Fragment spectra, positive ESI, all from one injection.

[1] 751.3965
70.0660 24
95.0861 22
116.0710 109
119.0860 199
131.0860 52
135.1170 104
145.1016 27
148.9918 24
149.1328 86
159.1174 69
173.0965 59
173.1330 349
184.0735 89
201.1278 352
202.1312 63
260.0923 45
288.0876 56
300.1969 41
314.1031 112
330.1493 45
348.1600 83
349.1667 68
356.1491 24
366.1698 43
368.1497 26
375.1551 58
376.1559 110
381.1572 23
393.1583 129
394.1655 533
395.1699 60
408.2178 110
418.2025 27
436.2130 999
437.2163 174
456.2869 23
Low-mass fragments fit 159.1174 C12H15+, 149.1328 C11H17+, 131.0860 C10H11+, 119.0860 C9H11+, 116.0710 C5H10NO2+. RT 42.6 min.

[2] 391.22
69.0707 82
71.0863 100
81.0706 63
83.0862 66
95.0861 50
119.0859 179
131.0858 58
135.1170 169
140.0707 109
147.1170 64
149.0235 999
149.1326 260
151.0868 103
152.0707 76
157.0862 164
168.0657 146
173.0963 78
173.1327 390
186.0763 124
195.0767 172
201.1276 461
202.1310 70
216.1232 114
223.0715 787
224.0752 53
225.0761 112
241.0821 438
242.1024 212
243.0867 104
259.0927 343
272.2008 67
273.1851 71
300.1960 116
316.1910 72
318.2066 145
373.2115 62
Low-mass fragments fit 149.1326 C11H17+, 147.1170 C11H15+, 131.0858 C10H11+, 119.0859 C9H11+, 95.0861 C7H11+, 83.0862 C6H11+, 81.0706 C6H9+, 71.0863 C5H11+, 69.0707 C5H9+. RT 42.7 min.

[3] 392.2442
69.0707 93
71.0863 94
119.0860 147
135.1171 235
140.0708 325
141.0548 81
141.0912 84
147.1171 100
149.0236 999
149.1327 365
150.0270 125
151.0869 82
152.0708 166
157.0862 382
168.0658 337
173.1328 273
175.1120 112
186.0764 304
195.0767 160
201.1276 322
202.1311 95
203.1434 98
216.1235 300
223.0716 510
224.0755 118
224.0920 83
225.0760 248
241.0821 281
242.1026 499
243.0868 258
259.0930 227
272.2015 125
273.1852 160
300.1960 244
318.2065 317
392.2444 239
Low-mass fragments fit 149.1327 C11H17+, 147.1171 C11H15+, 119.0860 C9H11+, 71.0863 C5H11+, 69.0707 C5H9+. RT 42.7 min.

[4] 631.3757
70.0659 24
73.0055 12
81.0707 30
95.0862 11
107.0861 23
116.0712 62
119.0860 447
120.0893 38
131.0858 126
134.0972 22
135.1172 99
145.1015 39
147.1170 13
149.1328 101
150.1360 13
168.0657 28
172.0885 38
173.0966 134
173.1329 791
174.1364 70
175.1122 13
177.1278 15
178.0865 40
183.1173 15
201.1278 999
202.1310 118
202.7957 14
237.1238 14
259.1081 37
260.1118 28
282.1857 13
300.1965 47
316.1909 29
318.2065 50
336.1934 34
Low-mass fragments fit 149.1328 C11H17+, 131.0858 C10H11+, 119.0860 C9H11+, 116.0712 C5H10NO2+. RT 42.7 min.

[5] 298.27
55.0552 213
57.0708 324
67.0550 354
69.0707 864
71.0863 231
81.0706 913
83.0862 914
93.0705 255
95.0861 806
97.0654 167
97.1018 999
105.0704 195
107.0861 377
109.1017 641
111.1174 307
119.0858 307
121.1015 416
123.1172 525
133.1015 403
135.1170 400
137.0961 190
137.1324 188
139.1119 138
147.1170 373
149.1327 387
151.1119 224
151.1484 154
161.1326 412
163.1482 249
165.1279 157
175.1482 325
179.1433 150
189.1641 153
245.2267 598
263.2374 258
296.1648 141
Low-mass fragments fit 97.1018 C7H13+, 97.0654 C6H9O+, 95.0861 C7H11+, 93.0705 C7H9+, 83.0862 C6H11+, 81.0706 C6H9+, 71.0863 C5H11+, 69.0707 C5H9+, 67.0550 C5H7+, 57.0708 C4H9+, 55.0552 C4H7+. RT 42.7 min.

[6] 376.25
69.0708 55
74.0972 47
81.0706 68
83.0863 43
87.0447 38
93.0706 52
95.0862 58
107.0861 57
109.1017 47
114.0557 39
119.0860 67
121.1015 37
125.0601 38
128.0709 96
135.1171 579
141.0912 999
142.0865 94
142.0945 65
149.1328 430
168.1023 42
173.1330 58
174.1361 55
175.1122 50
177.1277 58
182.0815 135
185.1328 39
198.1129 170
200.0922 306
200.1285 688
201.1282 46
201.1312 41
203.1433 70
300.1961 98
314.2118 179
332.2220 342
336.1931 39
Low-mass fragments fit 149.1328 C11H17+, 128.0709 C6H10NO2+, 119.0860 C9H11+, 107.0861 C8H11+, 95.0862 C7H11+, 93.0706 C7H9+, 81.0706 C6H9+, 69.0708 C5H9+. RT 42.7 min.

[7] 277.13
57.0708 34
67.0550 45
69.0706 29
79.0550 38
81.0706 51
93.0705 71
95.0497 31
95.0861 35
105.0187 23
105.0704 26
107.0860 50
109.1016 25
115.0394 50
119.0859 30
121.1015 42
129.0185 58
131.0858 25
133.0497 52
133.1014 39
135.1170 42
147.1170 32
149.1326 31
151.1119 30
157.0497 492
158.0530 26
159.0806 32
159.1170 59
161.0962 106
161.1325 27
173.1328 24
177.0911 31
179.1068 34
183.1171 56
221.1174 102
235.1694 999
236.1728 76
Low-mass fragments fit 159.1170 C12H15+, 115.0394 C5H7O3+, 93.0705 C7H9+, 81.0706 C6H9+. RT 42.7 min.

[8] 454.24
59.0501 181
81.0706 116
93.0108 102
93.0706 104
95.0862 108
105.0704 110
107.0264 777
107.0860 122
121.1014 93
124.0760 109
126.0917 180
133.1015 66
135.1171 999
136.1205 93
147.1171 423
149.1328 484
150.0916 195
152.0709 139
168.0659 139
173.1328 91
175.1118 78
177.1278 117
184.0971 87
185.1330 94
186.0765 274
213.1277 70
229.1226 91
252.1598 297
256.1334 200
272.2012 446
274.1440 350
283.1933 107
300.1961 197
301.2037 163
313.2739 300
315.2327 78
Low-mass fragments fit 149.1328 C11H17+, 147.1171 C11H15+, 133.1015 C10H13+, 126.0917 C7H12NO+, 124.0760 C7H10NO+, 121.1014 C9H13+, 107.0860 C8H11+, 105.0704 C8H9+, 95.0862 C7H11+, 93.0706 C7H9+, 81.0706 C6H9+, 59.0501 C3H7O+. RT 42.7 min.

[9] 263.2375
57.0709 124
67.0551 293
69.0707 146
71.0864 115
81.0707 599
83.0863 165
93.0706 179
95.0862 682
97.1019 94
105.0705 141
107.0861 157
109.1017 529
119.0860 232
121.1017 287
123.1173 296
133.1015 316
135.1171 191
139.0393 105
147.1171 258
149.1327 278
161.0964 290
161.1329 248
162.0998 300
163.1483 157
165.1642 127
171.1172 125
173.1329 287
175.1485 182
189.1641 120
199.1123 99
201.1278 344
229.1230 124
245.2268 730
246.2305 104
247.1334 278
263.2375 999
Low-mass fragments fit 165.1642 C12H21+, 163.1483 C12H19+, 161.1329 C12H17+, 149.1327 C11H17+, 147.1171 C11H15+, 133.1015 C10H13+, 123.1173 C9H15+, 121.1017 C9H13+, 119.0860 C9H11+, 109.1017 C8H13+, 107.0861 C8H11+, 105.0705 C8H9+, 97.1019 C7H13+, 95.0862 C7H11+, 93.0706 C7H9+, 83.0863 C6H11+, 81.0707 C6H9+, 71.0864 C5H11+, 69.0707 C5H9+, 67.0551 C5H7+. RT 42.7 min.

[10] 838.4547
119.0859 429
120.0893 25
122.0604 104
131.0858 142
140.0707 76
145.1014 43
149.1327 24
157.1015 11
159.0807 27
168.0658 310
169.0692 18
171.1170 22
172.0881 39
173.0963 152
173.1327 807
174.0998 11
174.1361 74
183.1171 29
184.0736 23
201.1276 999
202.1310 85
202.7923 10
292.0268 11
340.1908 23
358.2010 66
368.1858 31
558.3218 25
Low-mass fragments fit 131.0858 C10H11+, 122.0604 C7H8NO+, 119.0859 C9H11+. RT 42.6 min.

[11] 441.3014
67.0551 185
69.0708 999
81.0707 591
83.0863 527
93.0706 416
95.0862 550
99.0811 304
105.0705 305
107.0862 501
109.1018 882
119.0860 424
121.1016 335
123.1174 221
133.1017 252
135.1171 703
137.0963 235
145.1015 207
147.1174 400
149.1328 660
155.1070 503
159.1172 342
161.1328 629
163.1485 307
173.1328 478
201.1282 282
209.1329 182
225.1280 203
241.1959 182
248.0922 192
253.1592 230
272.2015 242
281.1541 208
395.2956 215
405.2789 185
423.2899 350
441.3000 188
Low-mass fragments fit 163.1485 C12H19+, 161.1328 C12H17+, 159.1172 C12H15+, 149.1328 C11H17+, 147.1174 C11H15+, 145.1015 C11H13+, 133.1017 C10H13+, 123.1174 C9H15+, 121.1016 C9H13+, 119.0860 C9H11+, 109.1018 C8H13+, 107.0862 C8H11+, 105.0705 C8H9+, 99.0811 C6H11O+, 95.0862 C7H11+, 93.0706 C7H9+, 83.0863 C6H11+, 81.0707 C6H9+, 69.0708 C5H9+, 67.0551 C5H7+. RT 42.6 min.

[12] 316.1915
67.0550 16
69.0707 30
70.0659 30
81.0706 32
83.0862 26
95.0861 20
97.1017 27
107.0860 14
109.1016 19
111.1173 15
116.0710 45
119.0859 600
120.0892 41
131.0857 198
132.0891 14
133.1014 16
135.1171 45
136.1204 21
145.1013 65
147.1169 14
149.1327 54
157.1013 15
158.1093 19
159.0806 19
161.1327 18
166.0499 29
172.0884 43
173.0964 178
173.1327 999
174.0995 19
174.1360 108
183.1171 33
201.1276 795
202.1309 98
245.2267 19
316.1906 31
Low-mass fragments fit 149.1327 C11H17+, 145.1013 C11H13+, 131.0857 C10H11+, 119.0859 C9H11+. RT 42.7 min.

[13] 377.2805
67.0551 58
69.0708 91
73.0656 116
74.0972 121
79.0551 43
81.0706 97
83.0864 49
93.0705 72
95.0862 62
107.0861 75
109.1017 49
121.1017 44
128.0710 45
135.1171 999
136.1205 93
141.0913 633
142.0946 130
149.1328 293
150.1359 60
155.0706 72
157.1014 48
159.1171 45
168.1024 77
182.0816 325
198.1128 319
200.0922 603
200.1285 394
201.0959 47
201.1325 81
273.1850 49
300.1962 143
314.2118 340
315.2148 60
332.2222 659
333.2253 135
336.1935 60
Low-mass fragments fit 149.1328 C11H17+, 107.0861 C8H11+, 95.0862 C7H11+, 93.0705 C7H9+, 81.0706 C6H9+, 74.0972 C4H12N+, 73.0656 C4H9O+, 69.0708 C5H9+, 67.0551 C5H7+. RT 42.6 min.

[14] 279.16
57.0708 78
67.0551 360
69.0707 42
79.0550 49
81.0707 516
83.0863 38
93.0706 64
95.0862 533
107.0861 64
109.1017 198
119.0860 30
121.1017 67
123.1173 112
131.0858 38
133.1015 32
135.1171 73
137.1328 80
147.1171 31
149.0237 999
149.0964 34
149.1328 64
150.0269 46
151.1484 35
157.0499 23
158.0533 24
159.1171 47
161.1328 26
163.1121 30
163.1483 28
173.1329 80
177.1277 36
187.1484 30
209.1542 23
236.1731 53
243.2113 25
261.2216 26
Low-mass fragments fit 149.1328 C11H17+, 137.1328 C10H17+, 123.1173 C9H15+, 121.1017 C9H13+, 109.1017 C8H13+, 107.0861 C8H11+, 95.0862 C7H11+, 93.0706 C7H9+, 81.0707 C6H9+, 67.0551 C5H7+, 57.0708 C4H9+. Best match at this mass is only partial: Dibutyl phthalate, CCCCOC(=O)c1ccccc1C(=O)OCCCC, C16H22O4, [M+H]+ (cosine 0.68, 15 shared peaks). RT 42.6 min.

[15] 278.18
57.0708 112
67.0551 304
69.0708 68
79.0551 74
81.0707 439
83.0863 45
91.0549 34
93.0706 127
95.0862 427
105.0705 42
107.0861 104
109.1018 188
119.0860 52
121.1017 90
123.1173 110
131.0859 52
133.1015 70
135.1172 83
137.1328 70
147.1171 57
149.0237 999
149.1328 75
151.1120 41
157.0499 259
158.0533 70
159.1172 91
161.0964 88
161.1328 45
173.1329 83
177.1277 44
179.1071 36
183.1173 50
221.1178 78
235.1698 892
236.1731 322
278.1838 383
Low-mass fragments fit 69.0708 C5H9+, 67.0551 C5H7+, 57.0708 C4H9+. RT 42.7 min.

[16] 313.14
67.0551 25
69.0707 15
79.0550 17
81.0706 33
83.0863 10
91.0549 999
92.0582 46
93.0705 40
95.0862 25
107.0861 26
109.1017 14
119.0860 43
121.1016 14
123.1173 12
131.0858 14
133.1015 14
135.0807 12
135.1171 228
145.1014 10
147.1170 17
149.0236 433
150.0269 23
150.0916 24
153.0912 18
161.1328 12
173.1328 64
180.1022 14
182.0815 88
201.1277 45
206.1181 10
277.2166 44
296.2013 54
Low-mass fragments fit 91.0549 C7H7+. RT 42.7 min.

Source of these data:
Source: Aspergillus aculeatus
Mass spectrometer: Q Exactive
Data set: FAC-MS A terreus
MassIVE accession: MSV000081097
